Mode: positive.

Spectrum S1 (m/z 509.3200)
67.055 (84, C5H7+), 69.070 (82, C5H9+), 81.070 (167, C6H9+), 83.086 (78, C6H11+), 86.097 (95), 93.070 (46, C7H9+), 95.086 (157, C7H11+), 97.101 (79, C7H13+), 98.984 (562, H4O4P+), 104.107 (197), 109.101 (103, C8H13+), 121.101 (44), 123.117 (52, C9H15+), 125.000 (56, C2H6O4P+), 155.010 (999, C3H8O5P+), 173.021 (232, C3H10O6P+), 184.073 (64), 229.047 (137, C6H14O7P+)
Assignment: Tentatively the lipid LPG O-19:2 (C25H49O8P, [M+H]+). Estimated probability 0.55. It comes off at 5.5 min.

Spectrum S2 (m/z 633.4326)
57.070 (17), 67.055 (24, C5H7+), 71.086 (29, C5H11+), 81.070 (37, C6H9+), 83.086 (17), 89.060 (60), 93.070 (19), 95.086 (33, C7H11+), 107.085 (19), 109.101 (24, C8H13+), 119.086 (19), 121.101 (19), 133.086 (38), 235.094 (536, C11H16NaO4+), 236.097 (23), 421.329 (336), 422.331 (30), 633.434 (999, precursor)
Assignment: Best ion formula, uncertain: C35H62NaO8+. Likely class: Fatty Acyls. Estimated probability 0.58. It comes off at 5.4 min.
Candidates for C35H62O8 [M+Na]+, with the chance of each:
  montacin, CCCCCCCC(O)C1CCC(C(O)CCCCCCCCCCC(O)CC(=O)CCC(O)CC2=CC(C)OC2=O)O1, p=0.12
  CCCCCCCCCCCCC(O)C1CCC(C(O)CCCCC(=O)CC(O)CCCC(O)CC2=CC(C)OC2=O)O1, p=0.10
  CCCCCCCCCCCCC(O)C1CCC(C(O)CCCCC(=O)CC(O)CCCC2CC(CC(C)=O)C(=O)O2)O1, p=0.07
  Anmontanin B, CCCCCCCCCCC(O)C1CCC(C(O)CCCCCCC(=O)CC(O)CCCC(O)CC2=CC(C)OC2=O)O1, p=0.07
  annoglaxin, CCCCCCCCCCC(O)CC(O)C1CCC(C(O)CCC(=O)CCCC(O)CCCCCC2=CC(C)OC2=O)O1, p=0.04
  not listed, p=0.60

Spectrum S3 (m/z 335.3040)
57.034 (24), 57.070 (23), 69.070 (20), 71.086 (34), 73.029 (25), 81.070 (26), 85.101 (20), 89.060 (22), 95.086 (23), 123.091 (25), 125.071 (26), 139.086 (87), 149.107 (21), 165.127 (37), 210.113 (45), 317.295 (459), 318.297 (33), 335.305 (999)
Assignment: Losses from the precursor: H2O to 317.295. Ranked ion formulas (unconfirmed): C21H39N2O+ 0.79. The first would be C21H38N2O as [M+H]+. Under C21H39N2O+: assigned ions: 317.295 C21H37N2+, 165.127 C11H17O+, 149.107 C9H13N2+, 139.086 C7H11N2O+, 125.071 C6H9N2O+, 123.091 C7H11N2+, 95.086 C7H11+, 85.101 C6H13+, 81.070 C6H9+, 71.086 C5H11+, 69.070 C5H9+, 57.070 C4H9+, 57.034 C3H5O+. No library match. It comes off at 6.0 min.

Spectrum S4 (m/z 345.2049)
57.070 (138, C4H9+), 67.055 (144, C5H7+), 69.070 (310, C5H9+), 81.070 (297, C6H9+), 83.086 (206, C6H11+), 93.070 (173, C7H9+), 95.086 (354, C7H11+), 97.101 (225, C7H13+), 107.086 (159, C8H11+), 109.101 (248, C8H13+), 119.085 (287, C9H11+), 121.101 (183), 133.101 (165), 147.117 (131, C11H15+ (C10H14O4 lost)), 193.122 (336, C12H17O2+ (C9H12O2 lost)), 299.200 (866, C20H27O2+ (CH2O2 lost)), 327.195 (999, C21H27O3+ (H2O lost)), 345.206 (863, precursor)
Assignment: [M+H]+ of C21H28O4; probably 11-Nor-9-carboxy-.DELTA.9-THC, CCCCCc1cc(O)c2c(c1)OC(C)(C)C1CCC(C(=O)O)=CC21 or a near isomer. Estimated probability 0.77. It comes off at 5.3 min.
Candidates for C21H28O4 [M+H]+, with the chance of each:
  11-Nor-9-carboxy-.DELTA.9-THC, CCCCCc1cc(O)c2c(c1)OC(C)(C)C1CCC(C(=O)O)=CC21, p=0.43
  C=C(C)C1CCC(C(=O)O)=CC1c1c(O)cc(CCCCC)cc1O, p=0.05
  not listed, p=0.52

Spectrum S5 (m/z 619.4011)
67.055 (21, C5H7+), 69.070 (13, C5H9+), 81.070 (28, C6H9+), 83.086 (14, C6H11+), 93.070 (15, C7H9+), 95.086 (35, C7H11+), 97.101 (11, C7H13+), 107.086 (12, C8H11+), 109.101 (20, C8H13+), 119.086 (10, C9H11+), 121.101 (14), 133.101 (11), 135.117 (10), 180.102 (15), 327.170 (55), 561.397 (195), 562.403 (19), 619.402 (999, precursor)
Assignment: Tentatively CCCCCCCCCCCCOCCOCCOCCOCCOCCOCCOCCOCCOCC(=O)O or a related isomer (C30H60O11, [M+Na]+). Another ion of the same compound would help confirm this. Estimated probability 0.68. It comes off at 5.5 min.

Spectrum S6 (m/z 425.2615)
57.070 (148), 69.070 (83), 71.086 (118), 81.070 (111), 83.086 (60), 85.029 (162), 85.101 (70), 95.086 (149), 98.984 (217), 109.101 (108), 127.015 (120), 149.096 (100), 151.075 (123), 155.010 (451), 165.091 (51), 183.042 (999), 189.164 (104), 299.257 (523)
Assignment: Low-mass fragments fit 109.101 C8H13+, 95.086 C7H11+, 85.101 C6H13+, 85.029 C4H5O2+, 83.086 C6H11+, 81.070 C6H9+, 71.086 C5H11+, 69.070 C5H9+, 57.070 C4H9+. Formula: undetermined. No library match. It comes off at 5.3 min.

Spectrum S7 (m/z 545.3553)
57.070 (93, C4H9+), 70.065 (391, C4H8N+), 71.086 (73, C5H11+), 81.070 (69, C6H9+), 95.086 (91, C7H11+), 99.044 (146, C5H7O2+), 114.055 (101, C5H8NO2+), 116.071 (66, C5H10NO2+), 128.071 (95, C6H10NO2+), 142.086 (71, C7H12NO2+), 150.055 (64, C8H8NO2+), 178.050 (337, C9H8NO3+), 192.066 (151, C10H10NO3+), 207.102 (66, C12H15O3+), 275.102 (184, C14H15N2O4+), 321.108 (91, C15H17N2O6+), 352.321 (191, C22H42NO2+ (C9H7NO4 lost)), 545.358 (999, precursor)
Assignment: Best ion formula, uncertain: C31H49N2O6+. Estimated probability 0.53. It comes off at 6.0 min.

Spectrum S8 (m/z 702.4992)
57.070 (266, C4H9+), 59.050 (73, C3H7O+), 71.086 (244, C5H11+), 73.065 (91, C4H9O+), 85.101 (182, C6H13+), 87.044 (150, C4H7O2+), 89.060 (528, C4H9O2+), 97.101 (43, C7H13+), 103.039 (999, C4H7O3+), 103.075 (82, C5H11O2+), 117.091 (92, C6H13O2+), 131.070 (57, C6H11O3+), 133.086 (184), 147.065 (100, C6H11O4+), 177.112 (63, C8H17O4+), 184.073 (158, C9H12O4+•), 191.091 (35), 257.247 (53, C16H33O2+)
Assignment: Tentatively CCCCCCCCCCCCOCCOCCOCCOCCOCCOCCOCCOCCOCCOCCOCC(=O)O or a related isomer (C34H68O13, [M+NH4]+). Estimated probability 0.54. It comes off at 5.4 min.
Candidates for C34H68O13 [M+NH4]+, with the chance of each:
  CCCCCCCCCCCCOCCOCCOCCOCCOCCOCCOCCOCCOCCOCCOCC(=O)O, p=0.54
  not listed, p=0.46

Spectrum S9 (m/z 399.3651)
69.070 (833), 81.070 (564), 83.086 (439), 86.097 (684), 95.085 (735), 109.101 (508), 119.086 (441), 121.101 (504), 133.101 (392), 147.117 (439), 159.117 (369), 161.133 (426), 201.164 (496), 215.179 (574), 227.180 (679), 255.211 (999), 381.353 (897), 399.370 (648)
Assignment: Losses from the precursor: H2O to 381.353. Low-mass fragments fit 161.133 C12H17+, 159.117 C12H15+, 147.117 C11H15+, 119.086 C9H11+, 109.101 C8H13+, 95.085 C7H11+, 86.097 C5H12N+, 83.086 C6H11+, 81.070 C6H9+, 69.070 C5H9+. Possible markers: 86.097 (leucine or isoleucine immonium). Formula: undetermined. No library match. It comes off at 6.0 min.

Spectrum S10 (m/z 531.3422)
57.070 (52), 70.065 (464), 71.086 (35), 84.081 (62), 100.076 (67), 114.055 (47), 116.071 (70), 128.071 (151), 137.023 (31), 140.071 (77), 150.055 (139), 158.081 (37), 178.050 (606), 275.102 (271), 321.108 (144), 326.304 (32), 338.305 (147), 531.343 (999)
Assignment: Low-mass fragments fit 116.071 C5H10NO2+, 114.055 C5H8NO2+, 84.081 C5H10N+, 71.086 C5H11+, 70.065 C4H8N+, 57.070 C4H9+. Possible markers: 70.065 (proline immonium). Ranked ion formulas (unconfirmed): C30H47N2O6+ 0.21. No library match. It comes off at 5.9 min.

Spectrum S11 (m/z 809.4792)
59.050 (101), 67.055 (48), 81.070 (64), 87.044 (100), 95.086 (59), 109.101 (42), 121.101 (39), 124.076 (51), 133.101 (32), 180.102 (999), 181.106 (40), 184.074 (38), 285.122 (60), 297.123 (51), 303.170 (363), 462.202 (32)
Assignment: Low-mass fragments fit 95.086 C7H11+, 87.044 C4H7O2+, 81.070 C6H9+, 59.050 C3H7O+. Formula: undetermined. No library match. It comes off at 5.9 min.

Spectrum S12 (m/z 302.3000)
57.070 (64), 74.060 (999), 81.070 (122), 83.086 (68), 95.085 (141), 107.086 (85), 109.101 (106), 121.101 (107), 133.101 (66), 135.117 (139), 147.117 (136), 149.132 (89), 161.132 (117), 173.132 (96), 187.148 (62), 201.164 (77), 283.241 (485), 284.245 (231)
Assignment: Low-mass fragments fit 95.085 C7H11+, 83.086 C6H11+, 81.070 C6H9+, 74.060 C3H8NO+, 57.070 C4H9+. Formula: undetermined. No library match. It comes off at 5.3 min.

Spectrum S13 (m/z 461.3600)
57.070 (152, C4H9+), 69.070 (170, C5H9+), 71.086 (139, C5H11+), 81.070 (322, C6H9+), 83.086 (128, C6H11+), 93.070 (103, C7H9+), 95.086 (283, C7H11+), 107.086 (125, C8H11+), 109.101 (236, C8H13+), 119.086 (101, C9H11+), 121.101 (115), 123.117 (151, C9H15+), 135.117 (135), 149.133 (100, C11H17+), 162.022 (163), 165.091 (999, C10H13O2+), 205.122 (143, C13H17O2+), 444.360 (91)
Assignment: Best ion formula, uncertain: C29H49O4+. Another ion of the same compound would help confirm this. Estimated probability 0.84. It comes off at 5.7 min.

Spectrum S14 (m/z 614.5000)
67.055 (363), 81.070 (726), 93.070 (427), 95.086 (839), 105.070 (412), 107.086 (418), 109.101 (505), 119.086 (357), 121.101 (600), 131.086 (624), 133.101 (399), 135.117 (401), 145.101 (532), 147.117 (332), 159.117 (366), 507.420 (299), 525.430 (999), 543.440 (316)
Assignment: Low-mass fragments fit 159.117 C12H15+, 147.117 C11H15+, 145.101 C11H13+, 131.086 C10H11+, 119.086 C9H11+, 109.101 C8H13+, 107.086 C8H11+, 105.070 C8H9+, 95.086 C7H11+, 93.070 C7H9+, 81.070 C6H9+, 67.055 C5H7+. Ranked ion formulas (unconfirmed): C35H68NO7+ 0.49. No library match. It comes off at 5.6 min.

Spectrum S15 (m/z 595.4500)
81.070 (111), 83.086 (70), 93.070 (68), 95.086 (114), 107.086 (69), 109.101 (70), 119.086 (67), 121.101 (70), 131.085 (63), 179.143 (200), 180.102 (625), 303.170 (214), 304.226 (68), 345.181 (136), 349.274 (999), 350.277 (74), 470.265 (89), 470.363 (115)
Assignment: Low-mass fragments fit 131.085 C10H11+, 119.086 C9H11+, 109.101 C8H13+, 107.086 C8H11+, 95.086 C7H11+, 93.070 C7H9+, 83.086 C6H11+, 81.070 C6H9+. Formula: undetermined. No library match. It comes off at 5.8 min.

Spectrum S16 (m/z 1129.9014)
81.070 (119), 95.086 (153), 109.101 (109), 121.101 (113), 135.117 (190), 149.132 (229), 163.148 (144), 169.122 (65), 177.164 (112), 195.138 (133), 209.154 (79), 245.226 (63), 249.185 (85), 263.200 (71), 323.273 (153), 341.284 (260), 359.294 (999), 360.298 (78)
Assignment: Low-mass fragments fit 163.148 C12H19+, 149.132 C11H17+, 109.101 C8H13+, 95.086 C7H11+, 81.070 C6H9+. Formula: undetermined. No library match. It comes off at 5.4 min.

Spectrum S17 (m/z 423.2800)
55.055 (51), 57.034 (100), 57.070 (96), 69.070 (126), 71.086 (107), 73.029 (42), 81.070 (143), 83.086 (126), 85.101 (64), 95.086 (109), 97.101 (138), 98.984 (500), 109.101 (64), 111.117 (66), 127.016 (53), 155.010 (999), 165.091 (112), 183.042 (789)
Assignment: Low-mass fragments fit 111.117 C8H15+, 109.101 C8H13+, 97.101 C7H13+, 95.086 C7H11+, 85.101 C6H13+, 83.086 C6H11+, 81.070 C6H9+, 71.086 C5H11+, 69.070 C5H9+, 57.070 C4H9+, 57.034 C3H5O+, 55.055 C4H7+. Formula: undetermined. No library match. It comes off at 6.0 min.

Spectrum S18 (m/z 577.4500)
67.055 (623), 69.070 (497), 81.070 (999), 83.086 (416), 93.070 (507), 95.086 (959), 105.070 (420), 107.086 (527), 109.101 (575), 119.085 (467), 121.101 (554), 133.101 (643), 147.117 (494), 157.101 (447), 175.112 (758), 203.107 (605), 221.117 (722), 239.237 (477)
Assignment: Low-mass fragments fit 157.101 C12H13+, 147.117 C11H15+, 119.085 C9H11+, 109.101 C8H13+, 107.086 C8H11+, 105.070 C8H9+, 95.086 C7H11+, 93.070 C7H9+, 83.086 C6H11+, 81.070 C6H9+, 69.070 C5H9+, 67.055 C5H7+. Ranked ion formulas (unconfirmed): C35H61O6+ 0.14. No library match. It comes off at 5.7 min.

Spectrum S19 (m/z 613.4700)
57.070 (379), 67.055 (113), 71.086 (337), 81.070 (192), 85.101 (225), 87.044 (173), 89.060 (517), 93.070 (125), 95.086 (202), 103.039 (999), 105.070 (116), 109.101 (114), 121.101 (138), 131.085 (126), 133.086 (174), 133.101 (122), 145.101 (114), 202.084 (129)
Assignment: Low-mass fragments fit 145.101 C11H13+, 131.085 C10H11+, 109.101 C8H13+, 105.070 C8H9+, 103.039 C4H7O3+, 95.086 C7H11+, 93.070 C7H9+, 89.060 C4H9O2+, 87.044 C4H7O2+, 85.101 C6H13+, 81.070 C6H9+, 71.086 C5H11+, 67.055 C5H7+, 57.070 C4H9+. Possible markers: 89.060 (polyethylene glycol unit). Ranked ion formulas (unconfirmed): C35H65O8+ 0.23. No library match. It comes off at 5.4 min.

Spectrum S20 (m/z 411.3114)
69.070 (128, C5H9+), 81.070 (185, C6H9+), 95.086 (219, C7H11+), 107.085 (135, C8H11+), 109.101 (139, C8H13+), 111.044 (227, C6H7O2+), 121.101 (120), 125.060 (172, C7H9O2+), 135.117 (159), 137.060 (253, C8H9O2+), 149.096 (108, C10H13O+), 153.127 (128, C10H17O+), 163.112 (116, C11H15O+), 179.143 (298, C12H19O+), 181.122 (350, C11H17O2+), 277.179 (140), 377.305 (999), 378.310 (117)
Assignment: C24H43O5+; most likely C24H42O5 as [M+H]+. No structure assigned. Estimated probability 0.84. It comes off at 5.7 min.

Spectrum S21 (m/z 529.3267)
55.055 (88, C4H7+), 57.070 (47, C4H9+), 69.070 (140, C5H9+), 70.065 (328, C4H8N+), 81.070 (66, C6H9+), 83.086 (97, C6H11+), 95.086 (55, C7H11+), 97.101 (64, C7H13+), 100.076 (66, C5H10NO+), 116.071 (76, C5H10NO2+), 128.071 (184, C6H10NO2+), 140.071 (61, C7H10NO2+), 150.055 (113, C8H8NO2+), 178.050 (513, C9H8NO3+), 275.102 (247, C14H15N2O4+), 321.108 (214, C15H17N2O6+), 336.290 (71, C21H38NO2+ (C9H7NO4 lost)), 529.328 (999, precursor)
Assignment: Best ion formula, uncertain: C30H45N2O6+. Estimated probability 0.70. It comes off at 5.8 min.

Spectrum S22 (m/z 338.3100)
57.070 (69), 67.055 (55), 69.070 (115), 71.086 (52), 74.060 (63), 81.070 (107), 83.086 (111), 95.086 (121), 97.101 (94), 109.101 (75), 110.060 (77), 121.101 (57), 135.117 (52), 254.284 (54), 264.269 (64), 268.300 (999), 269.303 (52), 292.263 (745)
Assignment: Low-mass fragments fit 109.101 C8H13+, 97.101 C7H13+, 95.086 C7H11+, 83.086 C6H11+, 81.070 C6H9+, 74.060 C3H8NO+, 71.086 C5H11+, 69.070 C5H9+, 67.055 C5H7+, 57.070 C4H9+. Formula: undetermined. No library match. It comes off at 5.7 min.

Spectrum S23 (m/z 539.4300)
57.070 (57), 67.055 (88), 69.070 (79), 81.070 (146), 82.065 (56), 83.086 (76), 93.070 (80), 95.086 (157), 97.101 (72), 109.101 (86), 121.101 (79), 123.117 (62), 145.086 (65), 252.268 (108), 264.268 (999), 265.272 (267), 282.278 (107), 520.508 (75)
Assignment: Low-mass fragments fit 123.117 C9H15+, 109.101 C8H13+, 97.101 C7H13+, 95.086 C7H11+, 93.070 C7H9+, 83.086 C6H11+, 82.065 C5H8N+, 81.070 C6H9+, 69.070 C5H9+, 67.055 C5H7+, 57.070 C4H9+. Formula: undetermined. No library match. It comes off at 5.7 min.

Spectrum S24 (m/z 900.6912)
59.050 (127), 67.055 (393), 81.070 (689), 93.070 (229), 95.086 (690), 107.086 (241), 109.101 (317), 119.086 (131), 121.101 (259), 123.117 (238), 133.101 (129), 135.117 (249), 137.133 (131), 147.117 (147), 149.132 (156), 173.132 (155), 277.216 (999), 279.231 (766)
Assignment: Low-mass fragments fit 173.132 C13H17+, 149.132 C11H17+, 147.117 C11H15+, 137.133 C10H17+, 123.117 C9H15+, 119.086 C9H11+, 109.101 C8H13+, 107.086 C8H11+, 95.086 C7H11+, 93.070 C7H9+, 81.070 C6H9+, 67.055 C5H7+, 59.050 C3H7O+. Formula: undetermined. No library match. It comes off at 6.0 min.

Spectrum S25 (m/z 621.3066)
67.055 (79, C5H7+), 69.070 (56, C5H9+), 81.070 (150, C6H9+), 83.086 (67, C6H11+), 93.070 (50, C7H9+), 95.086 (138, C7H11+), 97.101 (49, C7H13+), 107.086 (70, C8H11+), 109.101 (93, C8H13+), 119.085 (61, C9H11+), 121.101 (60), 123.117 (48, C9H15+), 133.101 (45), 135.117 (45), 460.227 (53, C32H30NO2+ (C5H11N3O3 lost)), 461.234 (104), 561.287 (346, C35H37N4O3+ (C2H4O2 lost)), 621.307 (999, precursor)
Assignment: C37H41N4O5+; most likely C37H40N4O5 as [M+H]+. No structure assigned. A better scan would help confirm this. Estimated probability 0.72. It comes off at 6.0 min.

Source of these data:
Species: Homo sapiens
Instrument: Q Exactive
Sample: clinical group: healthy; material: feces; extract: ethanol-water (9:1); method: C18 positive ESI, Q Exactive
Data set: Amerindians UrbanizationGradient
Tags: feces, urine, skin, urban
